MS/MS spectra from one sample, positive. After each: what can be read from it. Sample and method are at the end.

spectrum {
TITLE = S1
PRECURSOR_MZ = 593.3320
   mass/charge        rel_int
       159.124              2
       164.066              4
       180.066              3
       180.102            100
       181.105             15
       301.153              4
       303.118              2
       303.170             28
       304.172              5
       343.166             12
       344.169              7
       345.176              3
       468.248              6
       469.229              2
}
Tentatively Urobilinogen, CCC1=C(C)C(Cc2[nH]c(Cc3[nH]c(CC4NC(=O)C(C)=C4CC)c(C)c3CCC(=O)O)c(CCC(=O)O)c2C)NC1=O (C33H44N4O6, [M+H]+). Likely class: Tetrapyrroles and derivatives. Retention 5.3 min.
Ranked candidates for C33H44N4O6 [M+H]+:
  0.64 Urobilinogen, CCC1=C(C)C(Cc2[nH]c(Cc3[nH]c(CC4NC(=O)C(C)=C4CC)c(C)c3CCC(=O)O)c(CCC(=O)O)c2C)NC1=O
  0.06 CCC1=C(C)C(Cc2[nH]c(Cc3[nH]c(CC4NC(=O)C(CC)=C4C)c(C)c3CCC(=O)O)c(CCC(=O)O)c2C)NC1=O
  0.30 not listed
Fragment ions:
  164.066 = C4H10N3O4+
  180.102 = C10H14NO2+

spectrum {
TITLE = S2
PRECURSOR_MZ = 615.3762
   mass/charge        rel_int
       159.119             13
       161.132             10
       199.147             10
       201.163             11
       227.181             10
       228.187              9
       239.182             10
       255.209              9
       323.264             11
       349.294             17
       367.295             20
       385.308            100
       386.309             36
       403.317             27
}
C32H55O11+; most likely C32H54O11 as [M+H]+. No structure assigned. Likely class: Steroids and steroid derivatives. Retention 4.8 min.
Fragment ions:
  161.132 = C12H17+
  199.147 = C15H19+
  201.163 = C15H21+
  227.181 = C17H23+
  255.209 = C19H27+
  349.294 = C19H41O5+
  385.308 = C26H41O2+
  403.317 = C26H43O3+

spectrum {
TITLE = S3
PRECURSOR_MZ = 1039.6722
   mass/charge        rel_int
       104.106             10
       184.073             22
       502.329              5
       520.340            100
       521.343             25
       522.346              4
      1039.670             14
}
Ion formula probably C52H101N2O14P2+. Much of the strong signal is not assigned to this ion. Retention 6.3 min.

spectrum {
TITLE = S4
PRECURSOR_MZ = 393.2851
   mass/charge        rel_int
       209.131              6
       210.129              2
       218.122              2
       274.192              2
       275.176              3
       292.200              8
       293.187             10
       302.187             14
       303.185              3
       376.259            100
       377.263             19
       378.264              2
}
Tentatively CC(C)(C)C(=O)Nc1cc(NC(=O)C(C)(C)C)cc(NC(=O)C(C)(C)C)c1 (C21H33N3O3, [M+NH4]+). Retention 5.5 min.
Ranked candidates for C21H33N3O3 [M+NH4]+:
  0.67 CC(C)(C)C(=O)Nc1cc(NC(=O)C(C)(C)C)cc(NC(=O)C(C)(C)C)c1
  0.05 N-[3,5-bis(2-methylbutanoylamino)phenyl]-2-methylbutanamide, CCC(C)C(=O)Nc1cc(NC(=O)C(C)CC)cc(NC(=O)C(C)CC)c1
  0.28 not listed
Fragment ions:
  209.131 = C16H17+
  292.200 = C16H26N3O2+
  293.187 = C16H25N2O3+
  376.259 = C21H34N3O3+ (loss of NH3)

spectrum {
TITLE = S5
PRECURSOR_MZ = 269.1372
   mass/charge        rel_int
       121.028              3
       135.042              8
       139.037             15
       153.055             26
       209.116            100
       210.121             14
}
Tentatively CCCCCc1oc(CCC(=O)O)c(C(=O)O)c1C (C14H20O5, [M+H]+). Retention 5.4 min.
Ranked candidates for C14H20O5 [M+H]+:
  0.61 CCCCCc1oc(CCC(=O)O)c(C(=O)O)c1C
  0.39 not listed
Fragment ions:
  135.042 = C8H7O2+
  139.037 = C7H7O3+
  153.055 = C8H9O3+
  209.116 = C12H17O3+ (loss of C2H4O2)

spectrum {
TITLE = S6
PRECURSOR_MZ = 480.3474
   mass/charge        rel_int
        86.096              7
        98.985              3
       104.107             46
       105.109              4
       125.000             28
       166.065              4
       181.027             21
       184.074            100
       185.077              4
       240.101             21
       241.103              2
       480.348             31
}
Composition C24H51NO6P+; not identified further. Retention 6.8 min.

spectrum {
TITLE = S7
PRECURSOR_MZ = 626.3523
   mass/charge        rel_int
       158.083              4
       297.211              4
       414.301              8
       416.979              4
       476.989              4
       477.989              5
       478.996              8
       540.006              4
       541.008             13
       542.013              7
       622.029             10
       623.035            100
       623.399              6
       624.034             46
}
Ion formula probably C32H52NO11+. A better scan would help confirm this. Much of the strong signal is not assigned to this ion. Retention 4.9 min.

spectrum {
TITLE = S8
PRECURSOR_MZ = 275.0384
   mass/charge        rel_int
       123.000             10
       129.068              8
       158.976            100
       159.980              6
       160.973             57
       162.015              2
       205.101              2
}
Ion formula probably C16H13Cl2+. Retention 4.7 min.
Fragment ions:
  123.000 = C7H4Cl+
  158.976 = C7H5Cl2+

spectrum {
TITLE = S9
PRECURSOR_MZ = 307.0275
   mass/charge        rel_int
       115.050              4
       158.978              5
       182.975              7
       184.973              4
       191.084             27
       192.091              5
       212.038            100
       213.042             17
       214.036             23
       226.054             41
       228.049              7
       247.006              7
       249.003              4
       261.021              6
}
C16H13Cl2O2+; most likely C16H12Cl2O2 as [M+H]+. No structure assigned. Retention 5.0 min.
Fragment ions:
  158.978 = C7H5Cl2+
  182.975 = C9H5Cl2+
  191.084 = C15H11+
  247.006 = C14H9Cl2+ (loss of C2H4O2)
  261.021 = C15H11Cl2+ (loss of CH2O2)

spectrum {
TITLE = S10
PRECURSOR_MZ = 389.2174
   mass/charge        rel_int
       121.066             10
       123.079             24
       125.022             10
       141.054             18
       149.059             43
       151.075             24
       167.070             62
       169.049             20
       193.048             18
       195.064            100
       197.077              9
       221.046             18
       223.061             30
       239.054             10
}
C19H33O8+; most likely C19H32O8 as [M+H]+. No structure assigned. A better scan would help confirm this. Retention 5.3 min.
Ranked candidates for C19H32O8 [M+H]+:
  0.12 CC(C)(COC(=O)CCCCCCCC(=O)O)COC(=O)CCCC(=O)O (in silico)
  0.88 not listed
Fragment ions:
  121.066 = C8H9O+
  123.079 = C8H11O+
  125.022 = C6H5O3+
  141.054 = C7H9O3+
  149.059 = C9H9O2+
  151.075 = C9H11O2+
  167.070 = C9H11O3+
  169.049 = C8H9O4+
  193.048 = C10H9O4+
  195.064 = C10H11O4+

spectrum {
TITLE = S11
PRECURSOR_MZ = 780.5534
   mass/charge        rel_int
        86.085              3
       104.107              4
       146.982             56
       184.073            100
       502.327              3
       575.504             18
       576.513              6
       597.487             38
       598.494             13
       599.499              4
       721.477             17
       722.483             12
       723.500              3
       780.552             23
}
Ion formula probably C42H80NNaO8P+. Likely class: Glycerophospholipids. Retention 6.5 min.
Fragment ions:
  104.107 = C5H14NO+
  721.477 = C39H71NaO8P+ (loss of C3H9N)
  780.552 = C42H80NNaO8P+ (precursor)

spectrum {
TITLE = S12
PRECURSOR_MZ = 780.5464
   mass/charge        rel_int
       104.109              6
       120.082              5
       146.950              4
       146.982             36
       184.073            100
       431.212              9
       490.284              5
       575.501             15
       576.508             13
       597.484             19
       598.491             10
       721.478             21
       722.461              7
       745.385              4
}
Ion formula probably C42H80NNaO8P+. Likely class: Glycerophospholipids. Retention 6.0 min.
Fragment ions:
  120.082 = C8H10N+
  146.982 = C2H5NaO4P+
  431.212 = C19H37NaO7P+
  490.284 = C22H46NNaO7P+
  721.478 = C39H71NaO8P+ (loss of C3H9N)

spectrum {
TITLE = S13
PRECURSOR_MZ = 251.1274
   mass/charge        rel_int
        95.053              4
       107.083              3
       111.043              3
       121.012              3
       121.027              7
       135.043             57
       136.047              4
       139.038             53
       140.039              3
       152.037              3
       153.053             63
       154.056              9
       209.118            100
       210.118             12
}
C14H19O4+; most likely C14H18O4 as [M+H]+. No structure assigned. Retention 5.4 min.
Fragment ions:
  121.027 = C7H5O2+
  135.043 = C8H7O2+
  139.038 = C7H7O3+
  153.053 = C8H9O3+ (loss of C6H10O)
  209.118 = C12H17O3+ (loss of C2H2O)

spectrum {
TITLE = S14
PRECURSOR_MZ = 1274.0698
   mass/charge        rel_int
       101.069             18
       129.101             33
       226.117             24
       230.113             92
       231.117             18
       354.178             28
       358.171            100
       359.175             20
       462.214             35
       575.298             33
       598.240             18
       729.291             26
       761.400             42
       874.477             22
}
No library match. No confident formula. Small ions: 101.069 C4H9N2O+. Retention 5.2 min.

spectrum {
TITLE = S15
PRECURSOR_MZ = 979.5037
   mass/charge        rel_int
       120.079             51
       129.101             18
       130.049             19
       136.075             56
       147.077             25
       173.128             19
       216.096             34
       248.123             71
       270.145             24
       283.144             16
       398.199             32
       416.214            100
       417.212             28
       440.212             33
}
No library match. No confident formula. Retention 5.6 min.

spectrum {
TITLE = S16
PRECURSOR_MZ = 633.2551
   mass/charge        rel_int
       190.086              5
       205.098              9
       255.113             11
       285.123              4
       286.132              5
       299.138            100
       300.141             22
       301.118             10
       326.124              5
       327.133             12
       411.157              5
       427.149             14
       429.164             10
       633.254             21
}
Ion formula probably C33H37N4O9+. Retention 5.2 min.
Fragment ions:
  190.086 = C11H12NO2+
  205.098 = C11H13N2O2+
  255.113 = C15H15N2O2+
  286.132 = C19H16N3+
  299.138 = C17H19N2O3+
  326.124 = C15H20NO7+
  633.254 = C33H37N4O9+ (precursor)

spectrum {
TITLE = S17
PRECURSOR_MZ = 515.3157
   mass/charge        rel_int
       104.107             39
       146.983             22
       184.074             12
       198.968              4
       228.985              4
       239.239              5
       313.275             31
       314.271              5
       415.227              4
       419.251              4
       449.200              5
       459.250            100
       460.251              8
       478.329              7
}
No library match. No confident formula. Precursor loses C4H8 to 459.250. Small ions: 104.107 C5H14NO+. Possible markers: 104.107 (choline). Retention 6.6 min.

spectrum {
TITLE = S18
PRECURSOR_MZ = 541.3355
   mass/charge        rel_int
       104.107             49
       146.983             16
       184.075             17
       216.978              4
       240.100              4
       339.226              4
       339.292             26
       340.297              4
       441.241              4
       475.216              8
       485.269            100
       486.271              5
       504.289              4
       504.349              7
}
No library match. No confident formula. Precursor loses C4H8 to 485.269. Small ions: 104.107 C5H14NO+. Possible markers: 104.107 (choline). Retention 6.7 min.

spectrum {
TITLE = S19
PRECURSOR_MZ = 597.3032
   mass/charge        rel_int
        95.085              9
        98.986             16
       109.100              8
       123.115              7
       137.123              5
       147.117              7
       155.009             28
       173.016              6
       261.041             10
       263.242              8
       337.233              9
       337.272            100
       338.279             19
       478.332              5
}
Tentatively the lipid LPI 18:2 (C27H49O12P, [M+H]+). Retention 6.1 min.
Fragment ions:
  95.085 = C7H11+
  98.986 = H4O4P+
  109.100 = C8H13+
  123.115 = C9H15+
  147.117 = C11H15+
  155.009 = C3H8O5P+
  261.041 = C13H9O6+
  337.233 = C20H33O4+
  337.272 = C21H37O3+

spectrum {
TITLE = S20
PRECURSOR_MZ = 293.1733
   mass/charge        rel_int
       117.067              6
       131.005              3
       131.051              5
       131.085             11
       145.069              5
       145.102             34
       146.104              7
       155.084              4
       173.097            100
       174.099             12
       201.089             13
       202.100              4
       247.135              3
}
C17H25O4+; most likely C17H24O4 as [M+H]+. No structure assigned. Retention 6.0 min.
Ranked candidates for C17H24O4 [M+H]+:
  0.07 diethyl 2-benzylhexanedioate, CCOC(=O)CCCC(Cc1ccccc1)C(=O)OCC
  0.04 diethyl 2-ethyl-2-(2-phenylethyl)propanedioate, CCOC(=O)C(CC)(CCc1ccccc1)C(=O)OCC
  0.89 not listed
Fragment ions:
  131.085 = C10H11+
  145.102 = C11H13+
  155.084 = C12H11+
  173.097 = C12H13O+

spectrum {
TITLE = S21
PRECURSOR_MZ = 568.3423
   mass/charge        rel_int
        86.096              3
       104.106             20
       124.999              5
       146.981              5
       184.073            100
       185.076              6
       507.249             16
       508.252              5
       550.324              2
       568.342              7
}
Likely the lipid LPC 22:6 (C30H50NO7P, [M+H]+). Retention 6.4 min.
Fragment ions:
  104.106 = C5H14NO+
  124.999 = C2H6O4P+
  568.342 = C30H51NO7P+ (precursor)

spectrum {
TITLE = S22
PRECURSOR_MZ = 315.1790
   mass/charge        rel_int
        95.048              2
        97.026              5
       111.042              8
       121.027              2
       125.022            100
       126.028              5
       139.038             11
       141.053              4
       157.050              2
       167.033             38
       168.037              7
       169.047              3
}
Ion formula probably C16H27O6+. Retention 5.9 min.
Fragment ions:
  111.042 = C6H7O2+
  125.022 = C6H5O3+
  139.038 = C7H7O3+
  141.053 = C7H9O3+
  167.033 = C8H7O4+

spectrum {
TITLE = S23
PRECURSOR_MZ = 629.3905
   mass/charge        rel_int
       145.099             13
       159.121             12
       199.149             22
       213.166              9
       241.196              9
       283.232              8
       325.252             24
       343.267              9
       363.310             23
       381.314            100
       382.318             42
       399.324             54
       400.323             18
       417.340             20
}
C33H57O11+; most likely C33H56O11 as [M+H]+. No structure assigned. Likely class: Steroids and steroid derivatives. Retention 4.9 min.
Fragment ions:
  199.149 = C15H19+
  241.196 = C18H25+
  325.252 = C23H33O+
  363.310 = C20H43O5+
  399.324 = C27H43O2+
  417.340 = C27H45O3+

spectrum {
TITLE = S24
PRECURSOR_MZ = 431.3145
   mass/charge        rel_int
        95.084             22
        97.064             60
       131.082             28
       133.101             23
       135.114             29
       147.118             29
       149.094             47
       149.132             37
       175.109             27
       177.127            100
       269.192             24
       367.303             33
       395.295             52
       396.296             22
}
Likely CC(CCCC(C)C1CCC2C3C(O)CC4=CC(=O)CCC4(C)C3CCC12C)C(=O)O (C27H42O4, [M+H]+). Retention 6.4 min.
Ranked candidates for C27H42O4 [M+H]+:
  0.80 CC(CCCC(C)C1CCC2C3C(O)CC4=CC(=O)CCC4(C)C3CCC12C)C(=O)O
  0.07 CC(CCCC(C)C1CCC2C3CCC4=CC(=O)C(O)CC4(C)C3CCC12C)C(=O)O
  0.13 not listed
Fragment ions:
  95.084 = C7H11+
  97.064 = C6H9O+
  133.101 = C10H13+
  147.118 = C11H15+
  149.094 = C10H13O+
  149.132 = C11H17+
  175.109 = C12H15O+
  177.127 = C12H17O+
  269.192 = C19H25O+
  367.303 = C26H39O+ (loss of CH2O2 + H2O)
  395.295 = C27H39O2+ (loss of 2 H2O)

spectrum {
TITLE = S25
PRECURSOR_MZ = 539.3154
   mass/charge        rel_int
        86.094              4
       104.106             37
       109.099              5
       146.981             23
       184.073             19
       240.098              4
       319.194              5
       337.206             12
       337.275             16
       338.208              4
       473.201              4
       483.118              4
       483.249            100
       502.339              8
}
Ion formula probably C26H49N2NaO6P+. Another ion of the same compound would help confirm this. Retention 6.4 min.
Fragment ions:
  104.106 = C5H14NO+

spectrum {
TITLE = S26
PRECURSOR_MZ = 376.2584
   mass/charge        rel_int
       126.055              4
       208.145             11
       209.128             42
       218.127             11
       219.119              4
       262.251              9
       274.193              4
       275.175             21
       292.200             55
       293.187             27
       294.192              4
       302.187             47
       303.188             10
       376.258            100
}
Tentatively CC(C)(C)C(=O)Nc1cc(NC(=O)C(C)(C)C)cc(NC(=O)C(C)(C)C)c1 (C21H33N3O3, [M+H]+). Retention 5.5 min.
Ranked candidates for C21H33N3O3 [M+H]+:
  0.70 CC(C)(C)C(=O)Nc1cc(NC(=O)C(C)(C)C)cc(NC(=O)C(C)(C)C)c1
  0.30 not listed
Fragment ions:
  126.055 = C6H8NO2+
  208.145 = C11H18N3O+
  209.128 = C11H17N2O2+
  218.127 = C12H16N3O+
  274.193 = C16H24N3O+
  275.175 = C16H23N2O2+
  292.200 = C16H26N3O2+ (loss of C5H8O)
  302.187 = C17H24N3O2+ (loss of C4H10O)
  376.258 = C21H34N3O3+ (precursor)

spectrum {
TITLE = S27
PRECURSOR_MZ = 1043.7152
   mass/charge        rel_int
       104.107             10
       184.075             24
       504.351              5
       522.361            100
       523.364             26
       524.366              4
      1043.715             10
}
Composition C52H105N2O14P2+; not identified further. Much of the strong signal is not assigned to this ion. Retention 6.7 min.

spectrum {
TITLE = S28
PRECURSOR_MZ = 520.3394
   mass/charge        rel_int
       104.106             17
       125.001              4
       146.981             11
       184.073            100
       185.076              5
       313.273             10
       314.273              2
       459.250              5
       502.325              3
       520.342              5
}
Tentatively the lipid LPC 18:2 (C26H50NO7P, [M+H]+). Retention 6.5 min.
Fragment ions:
  104.106 = C5H14NO+
  125.001 = C2H6O4P+
  313.273 = C19H37O3+
  520.342 = C26H51NO7P+ (precursor)

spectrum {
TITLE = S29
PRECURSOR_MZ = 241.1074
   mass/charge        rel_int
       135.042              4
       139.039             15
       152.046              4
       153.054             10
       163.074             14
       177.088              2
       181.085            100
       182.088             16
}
Tentatively CMPF, CCCc1oc(CCC(=O)O)c(C(=O)O)c1C (C12H16O5, [M+H]+). Retention 4.6 min.
Ranked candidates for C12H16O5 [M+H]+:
  0.68 CMPF, CCCc1oc(CCC(=O)O)c(C(=O)O)c1C
  0.04 3-methyl-5-carboxypropyl-2-furanpropanoic acid, Cc1cc(CCCC(=O)O)oc1CCC(=O)O
  0.28 not listed
Fragment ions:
  139.039 = C7H7O3+
  153.054 = C8H9O3+ (loss of C4H8O2)
  163.074 = C10H11O2+ (loss of C2H6O3)
  181.085 = C10H13O3+ (loss of C2H4O2)

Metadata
Species: Homo sapiens
Mass spectrometer: maXis
Study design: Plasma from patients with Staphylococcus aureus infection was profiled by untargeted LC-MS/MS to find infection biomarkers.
Sample metadata: material: plasma
Data set: S aureus infection biomarkers
